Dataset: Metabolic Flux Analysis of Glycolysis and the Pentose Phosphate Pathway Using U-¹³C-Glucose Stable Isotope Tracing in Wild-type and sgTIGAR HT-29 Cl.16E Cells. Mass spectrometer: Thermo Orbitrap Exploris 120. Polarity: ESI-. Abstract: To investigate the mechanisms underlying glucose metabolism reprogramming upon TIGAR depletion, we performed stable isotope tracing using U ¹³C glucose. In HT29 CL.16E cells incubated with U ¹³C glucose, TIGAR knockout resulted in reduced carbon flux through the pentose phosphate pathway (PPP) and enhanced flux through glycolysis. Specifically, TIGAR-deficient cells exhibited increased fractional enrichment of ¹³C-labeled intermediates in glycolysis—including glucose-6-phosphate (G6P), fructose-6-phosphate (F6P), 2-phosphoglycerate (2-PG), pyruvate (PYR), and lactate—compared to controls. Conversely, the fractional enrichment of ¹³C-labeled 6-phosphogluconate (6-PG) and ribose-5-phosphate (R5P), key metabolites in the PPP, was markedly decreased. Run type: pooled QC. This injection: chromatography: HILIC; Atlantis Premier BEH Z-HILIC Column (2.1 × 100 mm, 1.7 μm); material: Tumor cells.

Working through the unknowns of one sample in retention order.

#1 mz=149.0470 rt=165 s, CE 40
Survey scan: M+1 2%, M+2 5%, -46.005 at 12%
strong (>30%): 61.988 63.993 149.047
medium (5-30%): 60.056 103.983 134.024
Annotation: Best ion formula, uncertain: C5H10NO2S-. What was isolated is the M+1 isotope of that ion.

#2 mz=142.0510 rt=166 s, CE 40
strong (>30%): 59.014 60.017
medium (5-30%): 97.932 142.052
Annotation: Likely formula C6H9NO3 ([M-H]-, ion C6H8NO3-). The spectrum may be mixed.

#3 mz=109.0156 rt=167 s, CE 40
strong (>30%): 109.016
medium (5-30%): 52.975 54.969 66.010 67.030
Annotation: Likely formula C3H2N4O ([M-H]-, ion C3HN4O-).

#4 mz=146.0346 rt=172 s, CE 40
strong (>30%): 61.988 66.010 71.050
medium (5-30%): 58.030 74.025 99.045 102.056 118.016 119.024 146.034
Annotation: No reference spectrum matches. Formula: undetermined. By mass alone: 74.025 C2H4NO2-. The spectrum may be mixed.

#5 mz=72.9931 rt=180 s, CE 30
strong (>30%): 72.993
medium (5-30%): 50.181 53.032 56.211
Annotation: Ion formula C2HO3-; adduct and structure open. Another ion of the same compound would help confirm this. The spectrum may be mixed.

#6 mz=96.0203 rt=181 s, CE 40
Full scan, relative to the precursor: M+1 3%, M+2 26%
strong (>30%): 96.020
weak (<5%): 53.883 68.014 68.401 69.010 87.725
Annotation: Likely formula C3H3N3O ([M-H]-, ion C3H2N3O-).

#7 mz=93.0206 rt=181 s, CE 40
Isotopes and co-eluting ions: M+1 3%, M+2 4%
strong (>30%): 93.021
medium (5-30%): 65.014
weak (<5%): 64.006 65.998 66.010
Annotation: Likely formula C3H2N4 ([M-H]-, ion C3HN4-).

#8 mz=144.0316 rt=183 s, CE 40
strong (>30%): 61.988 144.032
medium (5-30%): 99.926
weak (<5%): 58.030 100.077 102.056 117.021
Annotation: Best ion formula, uncertain: C6H2N5-. Much of the strong signal is not assigned to this ion. The spectrum may be mixed.

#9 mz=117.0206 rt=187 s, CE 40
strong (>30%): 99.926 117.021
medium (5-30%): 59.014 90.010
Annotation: Likely inorganic or metal-containing ion. A better scan would help confirm this. The spectrum may be mixed.

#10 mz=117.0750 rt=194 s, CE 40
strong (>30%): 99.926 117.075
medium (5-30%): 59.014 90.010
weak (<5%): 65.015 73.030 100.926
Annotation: Ion formula C5H10NO2-; adduct and structure open. What was isolated is the M+1 isotope of that ion. The spectrum may be mixed.

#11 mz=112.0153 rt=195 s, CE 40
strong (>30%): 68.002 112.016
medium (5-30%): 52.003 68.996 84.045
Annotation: Likely formula C3H3N3O2 ([M-H]-, ion C3H2N3O2-). The spectrum may be mixed.

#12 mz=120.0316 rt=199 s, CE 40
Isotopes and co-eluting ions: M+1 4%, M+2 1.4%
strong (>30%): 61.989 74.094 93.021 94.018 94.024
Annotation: Best ion formula, uncertain: C4H2N5-. Much of the strong signal is not assigned to this ion.

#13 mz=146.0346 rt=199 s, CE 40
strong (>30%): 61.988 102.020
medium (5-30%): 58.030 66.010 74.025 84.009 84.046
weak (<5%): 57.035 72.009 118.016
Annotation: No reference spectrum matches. Formula: undetermined. By mass alone: 102.020 C3H4NO3-, 84.009 C3H2NO2-, 74.025 C2H4NO2-. The spectrum may be mixed.

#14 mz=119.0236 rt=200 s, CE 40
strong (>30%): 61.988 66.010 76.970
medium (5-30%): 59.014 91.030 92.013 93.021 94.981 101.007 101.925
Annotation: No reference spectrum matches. Formula: undetermined. By mass alone: 91.030 C5H3N2-, 59.014 C2H3O2-. The spectrum may be mixed.

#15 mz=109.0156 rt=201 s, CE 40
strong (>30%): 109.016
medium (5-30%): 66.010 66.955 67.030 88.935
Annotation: Likely formula C3H2N4O ([M-H]-, ion C3HN4O-).

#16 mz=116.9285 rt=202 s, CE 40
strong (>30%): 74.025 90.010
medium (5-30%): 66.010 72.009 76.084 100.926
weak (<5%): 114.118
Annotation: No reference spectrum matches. Formula: undetermined.

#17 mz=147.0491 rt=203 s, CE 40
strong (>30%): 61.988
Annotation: Ion formula C5H8NO4-; adduct and structure open. What was isolated is the M+1 isotope of that ion. The spectrum may be mixed.

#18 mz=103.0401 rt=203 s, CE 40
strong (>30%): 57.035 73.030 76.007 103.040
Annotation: Ion formula C4H7O3-; adduct and structure open. The spectrum may be mixed.

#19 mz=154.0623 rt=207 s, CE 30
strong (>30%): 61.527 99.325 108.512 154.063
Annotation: Ion formula C6H8N3O2-; adduct and structure open. A better scan would help confirm this. The spectrum may be mixed.

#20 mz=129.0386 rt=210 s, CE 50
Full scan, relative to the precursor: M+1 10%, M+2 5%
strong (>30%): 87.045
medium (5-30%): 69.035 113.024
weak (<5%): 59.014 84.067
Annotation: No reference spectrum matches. Formula: undetermined. By mass alone: 69.035 C4H5O-.

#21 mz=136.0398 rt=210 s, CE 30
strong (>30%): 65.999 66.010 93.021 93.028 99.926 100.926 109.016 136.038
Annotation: Likely formula C7H7NO2 ([M-H]-, ion C7H6NO2-).

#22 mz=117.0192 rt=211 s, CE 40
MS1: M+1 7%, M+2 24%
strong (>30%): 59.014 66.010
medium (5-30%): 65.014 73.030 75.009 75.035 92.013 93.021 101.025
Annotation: Ion formula C4H5O4-; adduct and structure open. A better scan would help confirm this.

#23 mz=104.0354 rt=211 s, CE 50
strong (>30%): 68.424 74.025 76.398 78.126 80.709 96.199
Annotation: Ion formula C3H6NO3-; adduct and structure open. A better scan would help confirm this.

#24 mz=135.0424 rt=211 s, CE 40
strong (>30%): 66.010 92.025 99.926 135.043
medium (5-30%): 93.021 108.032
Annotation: Likely formula C4H4N6 ([M-H]-, ion C4H3N6-). The spectrum may be mixed.

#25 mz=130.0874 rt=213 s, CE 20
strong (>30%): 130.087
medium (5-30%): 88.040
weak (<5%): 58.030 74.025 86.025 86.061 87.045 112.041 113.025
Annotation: Likely formula C6H13NO2 ([M-H]-, ion C6H12NO2-). Class: Carboxylic acids and derivatives. The spectrum may be mixed.
Structure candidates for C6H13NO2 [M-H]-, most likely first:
Leucine, CC(C)CC(N)C(=O)O 21%
2-(propan-2-ylamino)propanoic acid, CC(C)NC(C)C(=O)O 6%
Isoleucine, CCC(C)C(N)C(=O)O 4%
something else 69%

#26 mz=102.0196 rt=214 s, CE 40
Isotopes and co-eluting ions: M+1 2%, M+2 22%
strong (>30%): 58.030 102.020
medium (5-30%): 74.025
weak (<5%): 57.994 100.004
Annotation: [M-H]- of C3H5NO3; best candidate, uncertain: N-formylglycine, O=CNCC(=O)O. Class: Carboxylic acids and derivatives.
Structure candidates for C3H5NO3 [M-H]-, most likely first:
N-formylglycine, O=CNCC(=O)O 51%
something else 49%

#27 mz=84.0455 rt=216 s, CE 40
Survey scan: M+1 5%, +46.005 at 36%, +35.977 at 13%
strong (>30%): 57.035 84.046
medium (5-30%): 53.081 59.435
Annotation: Ion formula C4H6NO-; adduct and structure open. May be an in-source fragment.

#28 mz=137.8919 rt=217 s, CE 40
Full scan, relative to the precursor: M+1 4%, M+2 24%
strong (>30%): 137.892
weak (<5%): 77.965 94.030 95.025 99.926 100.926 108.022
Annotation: Likely inorganic or metal-containing ion.

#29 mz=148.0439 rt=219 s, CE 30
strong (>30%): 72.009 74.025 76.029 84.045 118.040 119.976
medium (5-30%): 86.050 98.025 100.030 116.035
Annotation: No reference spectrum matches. Formula: undetermined. By mass alone: 84.045 C4H6NO-, 74.025 C2H4NO2-, 72.009 C2H2NO2-. Possible markers: 74.025 (glycinate). The spectrum may be mixed.

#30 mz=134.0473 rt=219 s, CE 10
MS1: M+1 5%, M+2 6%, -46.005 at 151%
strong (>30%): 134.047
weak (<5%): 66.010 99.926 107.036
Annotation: Ion formula C5H4N5-; adduct and structure open.
